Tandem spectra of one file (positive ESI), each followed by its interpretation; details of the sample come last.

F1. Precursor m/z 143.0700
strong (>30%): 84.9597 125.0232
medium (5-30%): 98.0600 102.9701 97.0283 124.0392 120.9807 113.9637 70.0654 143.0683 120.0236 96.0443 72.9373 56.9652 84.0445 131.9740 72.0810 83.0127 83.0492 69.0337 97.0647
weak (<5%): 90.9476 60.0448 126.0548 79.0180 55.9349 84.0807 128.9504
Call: Losses from the precursor: C2H6O to 97.0283. Fragments with one fitting formula: 98.0600 C5H8NO+, 97.0647 C6H9O+, 97.0283 C5H5O2+, 96.0443 C5H6NO+, 84.0445 C4H6NO+, 83.0492 C5H7O+, 83.0127 C4H3O2+, 70.0654 C4H8N+, 69.0337 C4H5O+. No formula scored well. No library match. tR 24 s.

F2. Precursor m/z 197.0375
strong (>30%): 170.0269 [C7H8NO2S+] 142.0319 [C6H8NOS+] 114.0372 [C5H8NS+]
medium (5-30%): 166.0862 174.9853 172.9527 81.0573 113.9638 [C3NO2S+] 172.9773 151.0745 111.0552 [C5H7N2O+] 179.0703
weak (<5%): 126.9554 109.0651 [C7H9O+] 144.9654 70.0655 66.9360 147.8229 72.0809
Call: Tentative composition C8H9N2O2S+. Estimated probability 0.61. tR 104 s.

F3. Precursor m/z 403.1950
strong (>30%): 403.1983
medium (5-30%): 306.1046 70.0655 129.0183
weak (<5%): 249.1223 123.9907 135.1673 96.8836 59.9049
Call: Fragments with one fitting formula: 129.0183 C5H5O4+, 70.0655 C4H8N+. Possible markers: 70.0655 (proline immonium). No formula scored well. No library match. tR 59 s.

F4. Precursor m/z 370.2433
strong (>30%): 133.0859 [C6H13O3+] 89.0597 [C4H9O2+] 307.1743 [C14H27O7+] 113.0596 [C6H9O2+]
medium (5-30%): 87.0441 [C4H7O2+] 177.1125 [C8H17O4+] 131.0695 [C6H11O3+] 134.0886 175.0958 [C8H15O4+] 221.1392
weak (<5%): 70.0652 215.0211 237.1415 155.8833 136.9243 99.0440 59.0458
Call: Ion C16H36NO8+, likely [M+NH4]+ of C16H32O8; structure open. Estimated probability 0.84. tR 149 s.
Possible structures (probability): 1,4,7,10,13,16,19,22-octaoxacyclotetracosane, C1COCCOCCOCCOCCOCCOCCOCCO1 as [M+NH4]+: 35% | NCCOCCOCCOCCOCCOCCOCCOCCO as [M+H]+: 4% | something else: 61%

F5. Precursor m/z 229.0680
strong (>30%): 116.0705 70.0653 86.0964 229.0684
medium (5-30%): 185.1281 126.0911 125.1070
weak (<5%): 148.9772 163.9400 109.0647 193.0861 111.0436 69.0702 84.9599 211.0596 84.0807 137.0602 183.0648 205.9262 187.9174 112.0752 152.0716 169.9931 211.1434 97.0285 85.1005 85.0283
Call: Fragments with one fitting formula: 70.0653 C4H8N+. Possible markers: 70.0653 (proline immonium). No formula scored well. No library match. tR 40 s.

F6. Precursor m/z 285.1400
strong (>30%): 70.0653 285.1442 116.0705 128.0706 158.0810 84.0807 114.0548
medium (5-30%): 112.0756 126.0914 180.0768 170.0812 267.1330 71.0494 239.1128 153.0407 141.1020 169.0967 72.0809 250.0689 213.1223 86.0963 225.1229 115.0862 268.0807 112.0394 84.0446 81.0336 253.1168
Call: Fragments with one fitting formula: 158.0810 C7H12NO3+, 141.1020 C7H13N2O+, 126.0914 C7H12NO+, 116.0705 C5H10NO2+, 115.0862 C5H11N2O+, 114.0548 C5H8NO2+, 112.0756 C6H10NO+, 112.0394 C5H6NO2+, 86.0963 C5H12N+, 84.0807 C5H10N+, 84.0446 C4H6NO+, 81.0336 C5H5O+, 72.0809 C4H10N+, 71.0494 C4H7O+, 70.0653 C4H8N+. Possible markers: 84.0807 (lysine or pipecolate immonium), 70.0653 (proline immonium). No formula scored well. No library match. tR 27 s.

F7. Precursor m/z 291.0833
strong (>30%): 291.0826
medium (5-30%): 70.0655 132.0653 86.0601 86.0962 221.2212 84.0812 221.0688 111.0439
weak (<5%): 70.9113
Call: Fragments with one fitting formula: 132.0653 C5H10NO3+, 111.0439 C6H7O2+, 86.0962 C5H12N+, 86.0601 C4H8NO+, 84.0812 C5H10N+, 70.0655 C4H8N+. Possible markers: 86.0962 (leucine or isoleucine immonium), 84.0812 (lysine or pipecolate immonium), 70.0655 (proline immonium). No formula scored well. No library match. tR 45 s.

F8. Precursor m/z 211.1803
strong (>30%): 112.1119 [C7H14N+] 211.1806 [C12H23N2O+ precursor]
medium (5-30%): 149.0597 180.0639 105.0334 [C7H5O+] 72.0810 [C4H10N+] 193.9295 180.1378 [C11H18NO+] 165.0546
weak (<5%): 70.0654 170.1714 188.9232 193.0501 84.9597 182.7885 134.0592 83.0489 90.0911 86.0966 57.0107
Call: Ion C12H23N2O+, likely [M+H]+ of C12H22N2O; structure open. Estimated probability 0.76. tR 71 s.

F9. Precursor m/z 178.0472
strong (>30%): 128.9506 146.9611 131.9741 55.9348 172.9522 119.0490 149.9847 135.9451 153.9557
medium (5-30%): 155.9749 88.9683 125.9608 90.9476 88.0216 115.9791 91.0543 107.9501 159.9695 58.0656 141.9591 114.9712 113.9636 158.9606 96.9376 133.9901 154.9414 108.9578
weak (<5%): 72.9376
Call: Composition C7H9NNaO3+; not identified further. Another ion of the same compound would help confirm this. Some main peaks are unassigned, so the spectrum may be mixed. tR 83 s.

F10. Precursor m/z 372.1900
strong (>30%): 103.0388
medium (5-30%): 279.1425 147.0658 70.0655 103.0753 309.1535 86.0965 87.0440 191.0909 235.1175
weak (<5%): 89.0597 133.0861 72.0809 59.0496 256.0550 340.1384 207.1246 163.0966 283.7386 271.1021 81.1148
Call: Fragments with one fitting formula: 103.0753 C5H11O2+, 103.0388 C4H7O3+, 87.0440 C4H7O2+, 86.0965 C5H12N+, 70.0655 C4H8N+. No formula scored well. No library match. tR 135 s.

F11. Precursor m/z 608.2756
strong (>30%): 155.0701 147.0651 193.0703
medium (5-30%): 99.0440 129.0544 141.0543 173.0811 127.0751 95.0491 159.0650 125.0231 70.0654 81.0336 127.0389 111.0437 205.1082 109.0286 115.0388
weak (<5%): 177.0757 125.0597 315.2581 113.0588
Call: Fragments with one fitting formula: 159.0650 C7H11O4+, 155.0701 C8H11O3+, 147.0651 C6H11O4+, 141.0543 C7H9O3+, 129.0544 C6H9O3+, 127.0751 C7H11O2+, 127.0389 C6H7O3+, 125.0231 C6H5O3+, 115.0388 C5H7O3+, 111.0437 C6H7O2+, 109.0286 C6H5O2+, 99.0440 C5H7O2+, 95.0491 C6H7O+, 81.0336 C5H5O+, 70.0654 C4H8N+. No formula scored well. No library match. tR 142 s.

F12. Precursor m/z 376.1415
strong (>30%): 70.0654 [C4H8N+] 376.1432 [C19H23ClN3O3+ precursor] 85.0648 [C5H9O+] 93.0698 [C7H9+]
medium (5-30%): 190.1227 [C12H16NO+] 314.1045 [C17H17ClN3O+] 340.1199 [C19H19ClN3O+] 116.0704 [C5H10NO2+] 218.1164 [C13H16NO2+] 121.0648 [C8H9O+] 67.0544 [C5H7+] 81.0701 [C6H9+] 132.9951 127.0863 [C6H11N2O+] 358.1319 [C19H21ClN3O2+] 136.0751 [C8H10NO+] 111.0806 [C7H11O+] 86.0963 [C5H12N+] 128.0895 215.0714 238.0764 95.0488 [C6H7O+] 218.7742 92.0856
Call: Ion C19H23ClN3O3+, likely [M+H]+ of C19H22ClN3O3; structure open. Estimated probability 0.86. tR 53 s.

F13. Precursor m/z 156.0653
strong (>30%): 110.0599 [C6H8NO+] 98.0600 [C5H8NO+] 156.0652 [C7H10NO3+ precursor]
medium (5-30%): 113.9635 138.0547 [C7H8NO2+] 72.9373 131.9741 83.0366 126.9552 90.9476 144.9657 53.9395 115.9638 111.0635 128.0707 [C6H10NO2+]
weak (<5%): 82.0651 133.9500 56.9653 95.0490 86.0964 138.0913 151.9602 114.9653 123.9656 111.0798 133.9747 55.0547 105.9553
Call: Ion C7H10NO3+, likely [M+H]+ of C7H9NO3; structure open. Estimated probability 0.79. tR 79 s.

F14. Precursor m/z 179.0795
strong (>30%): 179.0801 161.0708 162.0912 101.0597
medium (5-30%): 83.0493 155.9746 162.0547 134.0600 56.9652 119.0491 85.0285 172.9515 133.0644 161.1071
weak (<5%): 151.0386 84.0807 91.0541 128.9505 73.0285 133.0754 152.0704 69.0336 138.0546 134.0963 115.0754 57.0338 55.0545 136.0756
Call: Fragments with one fitting formula: 152.0704 C8H10NO2+, 133.0754 C8H9N2+, 101.0597 C5H9O2+, 91.0541 C7H7+, 85.0285 C4H5O2+, 84.0807 C5H10N+, 83.0493 C5H7O+, 73.0285 C3H5O2+. No formula scored well. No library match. tR 26 s.

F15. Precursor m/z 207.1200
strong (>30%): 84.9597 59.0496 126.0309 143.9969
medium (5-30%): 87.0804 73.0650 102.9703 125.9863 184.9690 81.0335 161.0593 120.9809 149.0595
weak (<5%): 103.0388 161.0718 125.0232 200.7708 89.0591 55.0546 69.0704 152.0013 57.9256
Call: No formula scored well. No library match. tR 144 s.

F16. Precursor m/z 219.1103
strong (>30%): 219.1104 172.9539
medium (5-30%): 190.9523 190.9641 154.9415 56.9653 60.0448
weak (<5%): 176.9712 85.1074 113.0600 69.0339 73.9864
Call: Composition C10H16N2NaO2+; not identified further. Another ion of the same compound would help confirm this. Some main peaks are unassigned, so the spectrum may be mixed. tR 45 s.

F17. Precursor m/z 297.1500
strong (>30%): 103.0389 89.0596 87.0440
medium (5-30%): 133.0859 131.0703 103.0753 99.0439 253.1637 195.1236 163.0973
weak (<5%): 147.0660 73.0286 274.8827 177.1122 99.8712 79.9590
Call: Likely magnesium adduct ion: MgC10H24N3O4Na+. Estimated probability 0.57. tR 86 s.

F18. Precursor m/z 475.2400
strong (>30%): 86.0964 [C5H12N+]
medium (5-30%): 201.1233 [C9H17N2O3+] 247.1281 [C10H19N2O5+] 229.1180 [C10H17N2O4+] 70.0654 [C4H8N+]
weak (<5%): 167.0114 156.1009 87.0279 97.0277
Call: Tentative composition C20H35N4O9+. A better scan would help confirm this. Estimated probability 0.81. tR 145 s.

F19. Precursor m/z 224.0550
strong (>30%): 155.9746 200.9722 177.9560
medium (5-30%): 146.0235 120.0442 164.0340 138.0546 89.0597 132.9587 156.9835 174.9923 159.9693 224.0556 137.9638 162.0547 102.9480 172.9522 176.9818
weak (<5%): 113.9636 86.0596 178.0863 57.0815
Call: Tentative composition C10H10NO5+. Some main peaks are unassigned, so the spectrum may be mixed. tR 89 s.

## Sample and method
Sample origin: Homo sapiens
Mass spectrometer: Q Exactive
Preparation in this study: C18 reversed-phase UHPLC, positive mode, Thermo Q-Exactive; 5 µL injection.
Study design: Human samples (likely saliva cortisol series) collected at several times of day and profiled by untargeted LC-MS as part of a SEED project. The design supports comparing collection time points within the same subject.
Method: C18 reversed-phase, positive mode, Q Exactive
Time: 12:00
Study: SEED - - part 1 Jan 2018
Keywords: SEED, Human
